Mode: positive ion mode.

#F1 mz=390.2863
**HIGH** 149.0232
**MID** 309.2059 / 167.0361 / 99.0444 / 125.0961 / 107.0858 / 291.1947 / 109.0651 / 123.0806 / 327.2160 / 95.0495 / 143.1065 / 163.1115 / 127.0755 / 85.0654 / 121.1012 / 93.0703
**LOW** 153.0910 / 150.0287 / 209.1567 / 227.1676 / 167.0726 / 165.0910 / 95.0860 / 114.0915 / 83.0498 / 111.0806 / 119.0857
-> Fragments with one fitting formula: 163.1115 C11H15O+, 143.1065 C8H15O2+, 127.0755 C7H11O2+, 109.0651 C7H9O+, 107.0858 C8H11+, 99.0444 C5H7O2+, 95.0495 C6H7O+, 93.0703 C7H9+. No formula scored well. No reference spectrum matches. RT 3.0 min.

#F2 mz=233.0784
**HIGH** 233.0783 [precursor]
**MID** 109.0263 [C4H6NaO2+] / 175.1116 / 147.0806 [C10H11O+] / 123.0805 / 215.1428 / 107.0858 [C8H11+] / 173.1324 / 157.1011 / 145.1011 / 105.0703 [C8H9+] / 81.0704 [C6H9+] / 159.1166 / 119.0857 [C9H11+] / 93.0703 [C7H9+] / 95.0860 [C7H11+] / 147.1169
**LOW** 133.1012 / 135.0805 / 131.0856 [C10H11+] / 109.0650 [C7H9O+] / 151.0757 [C9H11O2+] / 173.0960 / 99.0445 [C5H7O2+] / 197.1327 / 217.1225 / 191.1428 / 121.1014
-> Ion formula probably C11H14NaO4+. A better scan would help confirm this. RT 3.0 min.

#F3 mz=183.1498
**HIGH** 107.0858 [C8H11+] / 167.1065 / 149.0960 / 156.1382 [C9H18NO+] / 137.1324 / 121.1013 / 109.0650 [C7H9O+] / 95.0859 [C7H11+] / 81.0704 [C6H9+] / 123.0806 / 125.0598 / 137.0961 [C9H13O+] / 95.0496 [C6H7O+]
**MID** 100.0760 [C5H10NO+] / 165.0909 / 123.0442 / 93.0703 [C7H9+] / 139.1117 [C9H15O+] / 109.1014 [C8H13+] / 99.0445 / 153.0545 / 113.9639 / 85.0653 [C5H9O+] / 97.0651 [C6H9O+] / 105.0702 [C8H9+] / 161.0992 / 125.0961 / 79.0547 [C6H7+]
-> Ion formula probably C10H19N2O+. A better scan would help confirm this. RT 3.0 min.

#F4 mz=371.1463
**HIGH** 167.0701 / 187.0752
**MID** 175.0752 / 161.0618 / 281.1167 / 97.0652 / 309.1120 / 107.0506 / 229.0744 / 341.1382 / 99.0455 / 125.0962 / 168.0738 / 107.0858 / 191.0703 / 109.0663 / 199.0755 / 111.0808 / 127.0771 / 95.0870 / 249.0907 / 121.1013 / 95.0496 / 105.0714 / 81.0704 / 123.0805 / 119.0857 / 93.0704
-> Likely calcium adduct ion: CaC13H28N2O6Na+. RT 3.1 min.

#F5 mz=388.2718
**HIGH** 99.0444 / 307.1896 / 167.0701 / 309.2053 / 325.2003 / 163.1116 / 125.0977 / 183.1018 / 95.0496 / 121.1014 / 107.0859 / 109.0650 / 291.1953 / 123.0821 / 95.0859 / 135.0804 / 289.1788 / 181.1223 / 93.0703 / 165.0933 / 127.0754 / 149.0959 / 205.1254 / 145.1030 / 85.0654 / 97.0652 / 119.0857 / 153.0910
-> Fragments with one fitting formula: 163.1116 C11H15O+, 153.0910 C9H13O2+, 127.0754 C7H11O2+, 119.0857 C9H11+, 109.0650 C7H9O+, 107.0859 C8H11+, 99.0444 C5H7O2+, 97.0652 C6H9O+, 95.0859 C7H11+, 95.0496 C6H7O+, 93.0703 C7H9+. No formula scored well. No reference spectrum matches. RT 3.1 min.

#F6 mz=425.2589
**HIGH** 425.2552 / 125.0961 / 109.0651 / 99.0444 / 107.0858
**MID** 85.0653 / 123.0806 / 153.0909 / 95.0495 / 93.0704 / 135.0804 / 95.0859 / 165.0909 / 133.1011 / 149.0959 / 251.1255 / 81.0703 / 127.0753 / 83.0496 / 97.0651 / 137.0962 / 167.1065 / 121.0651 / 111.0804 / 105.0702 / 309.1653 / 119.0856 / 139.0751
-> Fragments with one fitting formula: 137.0962 C9H13O+, 127.0753 C7H11O2+, 121.0651 C8H9O+, 119.0856 C9H11+, 111.0804 C7H11O+, 109.0651 C7H9O+, 107.0858 C8H11+, 105.0702 C8H9+, 99.0444 C5H7O2+, 97.0651 C6H9O+, 95.0859 C7H11+, 95.0495 C6H7O+, 93.0704 C7H9+, 83.0496 C5H7O+, 81.0703 C6H9+. No formula scored well. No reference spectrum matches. RT 3.1 min.

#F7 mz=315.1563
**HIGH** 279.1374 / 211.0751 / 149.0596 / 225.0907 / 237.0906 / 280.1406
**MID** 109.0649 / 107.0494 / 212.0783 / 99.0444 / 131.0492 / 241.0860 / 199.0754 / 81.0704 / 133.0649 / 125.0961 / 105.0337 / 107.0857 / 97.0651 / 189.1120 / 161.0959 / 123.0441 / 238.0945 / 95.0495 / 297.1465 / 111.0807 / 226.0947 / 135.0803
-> Ion formula C17H24NaO4+; adduct and structure open. Another ion of the same compound would help confirm this. RT 3.1 min.

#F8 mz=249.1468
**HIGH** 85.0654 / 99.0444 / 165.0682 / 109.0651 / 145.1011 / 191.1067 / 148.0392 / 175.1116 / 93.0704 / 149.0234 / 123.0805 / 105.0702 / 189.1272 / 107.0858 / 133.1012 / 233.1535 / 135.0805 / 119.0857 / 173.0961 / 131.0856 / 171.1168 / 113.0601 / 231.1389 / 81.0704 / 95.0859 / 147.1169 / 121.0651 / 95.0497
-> Fragments with one fitting formula: 171.1168 C13H15+, 147.1169 C11H15+, 145.1011 C11H13+, 131.0856 C10H11+, 121.0651 C8H9O+, 119.0857 C9H11+, 113.0601 C6H9O2+, 109.0651 C7H9O+, 107.0858 C8H11+, 99.0444 C5H7O2+, 95.0859 C7H11+, 95.0497 C6H7O+, 93.0704 C7H9+. No formula scored well. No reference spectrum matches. RT 3.1 min.

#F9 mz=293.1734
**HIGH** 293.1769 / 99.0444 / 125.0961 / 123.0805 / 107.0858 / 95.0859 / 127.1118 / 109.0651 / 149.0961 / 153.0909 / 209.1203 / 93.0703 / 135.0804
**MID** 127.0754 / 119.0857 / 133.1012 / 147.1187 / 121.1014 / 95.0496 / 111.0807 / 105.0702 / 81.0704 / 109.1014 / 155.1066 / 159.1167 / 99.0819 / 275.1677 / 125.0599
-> Fragments with one fitting formula: 159.1167 C12H15+, 155.1066 C9H15O2+, 127.1118 C8H15O+, 127.0754 C7H11O2+, 125.0599 C7H9O2+, 119.0857 C9H11+, 111.0807 C7H11O+, 109.1014 C8H13+, 109.0651 C7H9O+, 107.0858 C8H11+, 105.0702 C8H9+, 99.0444 C5H7O2+, 95.0859 C7H11+, 95.0496 C6H7O+, 93.0703 C7H9+, 81.0704 C6H9+. No formula scored well. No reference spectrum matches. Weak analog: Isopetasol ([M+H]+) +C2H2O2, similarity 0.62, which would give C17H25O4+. RT 3.1 min.

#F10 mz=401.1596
**HIGH** 151.0388 [C8H7O3+] / 249.1119 [C14H17O4+] / 123.0441 [C7H7O2+] / 221.1169 [C13H17O3+] / 383.1485 [C22H23O6+] / 99.0444 [C5H7O2+] / 147.0439 [C9H7O2+] / 303.0861 [C16H15O6+] / 167.0701 [C9H11O3+]
**MID** 163.0387 [C9H7O3+] / 165.0568 / 285.0755 [C16H13O5+] / 330.1094 [C18H18O6+•] / 109.0651 [C7H9O+] / 250.1153 / 181.0493 [C9H9O4+] / 111.0807 [C7H11O+] / 123.0805 / 125.0977 / 349.2002 / 95.0859 [C7H11+] / 179.0339 [C9H7O4+] / 107.0859 [C8H11+] / 95.0495 [C6H7O+] / 217.0856 [C13H13O3+] / 153.0547 [C8H9O3+] / 97.0651 [C6H9O+] / 155.1066 [C9H15O2+]
-> Ion formula C22H25O7+; adduct and structure open. A better scan would help confirm this. RT 3.2 min.

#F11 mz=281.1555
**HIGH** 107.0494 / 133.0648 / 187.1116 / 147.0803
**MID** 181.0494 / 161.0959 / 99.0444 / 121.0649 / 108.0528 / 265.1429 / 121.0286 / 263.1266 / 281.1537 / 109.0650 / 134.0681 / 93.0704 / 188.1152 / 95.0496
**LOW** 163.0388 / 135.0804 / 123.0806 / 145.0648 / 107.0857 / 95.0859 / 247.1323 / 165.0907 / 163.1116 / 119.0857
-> Fragments with one fitting formula: 121.0649 C8H9O+, 109.0650 C7H9O+, 107.0494 C7H7O+, 99.0444 C5H7O2+, 95.0496 C6H7O+, 93.0704 C7H9+. No formula scored well. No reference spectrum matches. RT 3.2 min.

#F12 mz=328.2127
**HIGH** 99.0444 [C5H7O2+] / 107.0859 [C8H11+] / 95.0859 [C7H11+] / 127.0753 [C7H11O2+] / 137.0596 [C8H9O2+] / 123.0805 / 125.0962 / 109.0651 [C7H9O+] / 81.0705 [C6H9+] / 95.0496 [C6H7O+] / 121.1014 / 93.0704 [C7H9+] / 153.0909 [C9H13O2+] / 167.1066 [C10H15O2+] / 127.1134 / 97.0652 [C6H9O+] / 83.0497 [C5H7O+] / 135.0821 / 111.0806 [C7H11O+] / 155.1066 [C9H15O2+] / 265.1429 [C15H21O4+] / 137.0959 [C9H13O+] / 133.1012 / 149.0981 / 125.0597 [C7H9O2+] / 209.1171 [C12H17O3+] / 85.0661 / 163.0751 [C10H11O2+]
-> Ion formula probably C17H30NO5+. Another ion of the same compound would help confirm this. RT 3.2 min.

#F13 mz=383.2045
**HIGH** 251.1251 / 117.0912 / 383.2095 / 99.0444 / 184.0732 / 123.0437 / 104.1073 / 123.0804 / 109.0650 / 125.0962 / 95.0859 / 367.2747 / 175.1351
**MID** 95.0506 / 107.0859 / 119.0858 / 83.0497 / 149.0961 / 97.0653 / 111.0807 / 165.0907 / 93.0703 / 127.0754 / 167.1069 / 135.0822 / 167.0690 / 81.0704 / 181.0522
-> Fragments with one fitting formula: 167.1069 C10H15O2+, 127.0754 C7H11O2+, 123.0437 C7H7O2+, 119.0858 C9H11+, 117.0912 C6H13O2+, 111.0807 C7H11O+, 109.0650 C7H9O+, 107.0859 C8H11+, 104.1073 C5H14NO+, 99.0444 C5H7O2+, 97.0653 C6H9O+, 95.0859 C7H11+, 93.0703 C7H9+, 83.0497 C5H7O+, 81.0704 C6H9+. Possible markers: 104.1073 (choline). No formula scored well. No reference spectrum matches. RT 3.2 min.

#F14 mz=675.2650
**HIGH** 151.0389 [C8H7O3+]
**MID** 137.0597 [C8H9O2+] / 169.0494 [C8H9O4+] / 181.0493 [C9H9O4+] / 152.0443 / 313.0915 [C14H17O8+] / 163.0752 [C10H11O2+]
**LOW** 165.0910 [C10H13O2+] / 125.0597 [C7H9O2+] / 81.0340 / 131.0495 / 295.0859 / 133.0665 / 111.0442 / 95.0505 / 85.0298 / 93.0714
-> [M+H]+ of C34H42O14; a weak lead is COc1cc(CC(CO)C(CO)Cc2ccc(OC3OC(COC(=O)c4ccc(O)c(OC)c4)C(O)C(O)C3O)c(OC)c2)ccc1O or something close to it. Likely class: Lignan glycosides. RT 3.3 min.
Ranked candidates for C34H42O14 [M+H]+: COc1cc(CC(CO)C(CO)Cc2ccc(OC3OC(COC(=O)c4ccc(O)c(OC)c4)C(O)C(O)C3O)c(OC)c2)ccc1O, p=0.41 | other, p=0.59

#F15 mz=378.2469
**HIGH** 107.0494 [C7H7O+] / 361.1864 / 173.0596 [C11H9O2+] / 203.0699 [C12H11O3+] / 187.1115 [C13H15O+] / 349.1788 / 83.0497 [C5H7O+]
**MID** 147.0803 [C10H11O+] / 109.0650 [C7H9O+] / 101.0600 [C5H9O2+] / 145.0646 [C10H9O+] / 99.0444 [C5H7O2+] / 107.0858 [C8H11+] / 125.0962 / 133.0664 / 81.0340 [C5H5O+] / 95.0859 [C7H11+] / 135.0805 / 93.0703 [C7H9+] / 121.0648 [C8H9O+] / 185.0595 [C12H9O2+] / 149.0980 / 123.0821 / 157.0647 [C11H9O+] / 95.0496 [C6H7O+] / 161.0960 [C11H13O+] / 127.0754 [C7H11O2+] / 185.0986
-> Ion C18H36NO7+, likely [M+NH4]+ of C18H32O7; structure open. A better scan would help confirm this. RT 3.3 min.

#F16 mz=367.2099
**HIGH** 367.2093 [precursor] / 99.0444 [C5H7O2+] / 335.1823 / 165.0898 / 117.0912 [C6H13O2+] / 109.0650 [C7H9O+]
**MID** 93.0703 [C7H9+] / 173.0597 [C11H9O2+] / 95.0495 [C6H7O+] / 349.2016 [C20H29O5+] / 107.0859 [C8H11+] / 107.0494 [C7H7O+] / 123.0807 / 125.0977 / 137.0961 [C9H13O+] / 97.0652 [C6H9O+] / 135.0804 / 95.0859 [C7H11+] / 133.1012 / 125.0598 [C7H9O2+] / 119.0857 [C9H11+] / 121.1013 / 149.0960 / 81.0704 [C6H9+] / 105.0702 [C8H9+] / 83.0496 [C5H7O+] / 183.1018 [C10H15O3+] / 147.0823
-> Ion formula probably C20H31O6+. A better scan would help confirm this. RT 3.3 min.

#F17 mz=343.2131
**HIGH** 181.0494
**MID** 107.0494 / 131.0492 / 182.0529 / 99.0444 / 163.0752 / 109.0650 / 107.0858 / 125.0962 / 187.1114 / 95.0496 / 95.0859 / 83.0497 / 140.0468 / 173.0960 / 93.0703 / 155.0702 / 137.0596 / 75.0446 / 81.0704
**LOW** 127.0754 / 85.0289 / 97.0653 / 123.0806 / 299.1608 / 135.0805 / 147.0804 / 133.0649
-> Fragments with one fitting formula: 155.0702 C8H11O3+, 109.0650 C7H9O+, 107.0858 C8H11+, 107.0494 C7H7O+, 99.0444 C5H7O2+, 95.0859 C7H11+, 95.0496 C6H7O+, 93.0703 C7H9+, 83.0497 C5H7O+. No formula scored well. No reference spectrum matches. RT 3.3 min.

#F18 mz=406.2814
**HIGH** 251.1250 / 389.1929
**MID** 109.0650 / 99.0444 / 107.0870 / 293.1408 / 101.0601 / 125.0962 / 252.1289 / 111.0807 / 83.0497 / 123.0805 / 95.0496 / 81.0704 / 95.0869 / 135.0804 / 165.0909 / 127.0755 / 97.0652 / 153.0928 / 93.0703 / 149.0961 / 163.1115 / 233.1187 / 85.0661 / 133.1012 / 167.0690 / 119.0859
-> Fragments with one fitting formula: 163.1115 C11H15O+, 127.0755 C7H11O2+, 119.0859 C9H11+, 111.0807 C7H11O+, 109.0650 C7H9O+, 101.0601 C5H9O2+, 99.0444 C5H7O2+, 97.0652 C6H9O+, 95.0496 C6H7O+, 93.0703 C7H9+, 81.0704 C6H9+. No formula scored well. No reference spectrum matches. RT 3.3 min.

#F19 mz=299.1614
**HIGH** 199.0728 [C6H16O5P+] / 101.0964 [C6H13O+] / 299.1616 [precursor] / 83.0860 [C6H11+]
**MID** 99.0444 [C5H7O2+] / 107.0494 [C7H7O+] / 98.9845 [H4O4P+] / 143.0103 [C2H8O5P+] / 122.0237 / 200.0763 / 124.9998 [C2H6O4P+] / 93.0703 [C7H9+] / 109.0650 [C7H9O+]
**LOW** 121.0649 [C8H9O+] / 139.0751 [C8H11O2+] / 107.0858 [C8H11+] / 241.0854 / 111.0805 [C7H11O+] / 211.0757 / 81.0703 [C6H9+] / 102.0997 / 95.0495 / 137.0961 / 109.1016 / 181.0647 / 125.0959 / 95.0858 / 123.0806
-> Tentatively Bis(2-butoxyethyl) hydrogen phosphate, CCCCOCCOP(=O)(O)OCCOCCCC (C12H27O6P, [M+H]+). RT 3.3 min.
Ranked candidates for C12H27O6P [M+H]+: Bis(2-butoxyethyl) hydrogen phosphate, CCCCOCCOP(=O)(O)OCCOCCCC, p=0.59 | other, p=0.41

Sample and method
Listed for the study as a whole: Homo sapiens, environmental samples
MS platform: Orbitrap (Q-Exactive)
Study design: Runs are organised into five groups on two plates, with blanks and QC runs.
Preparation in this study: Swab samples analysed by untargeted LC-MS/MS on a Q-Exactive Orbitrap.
Sample: material: swab
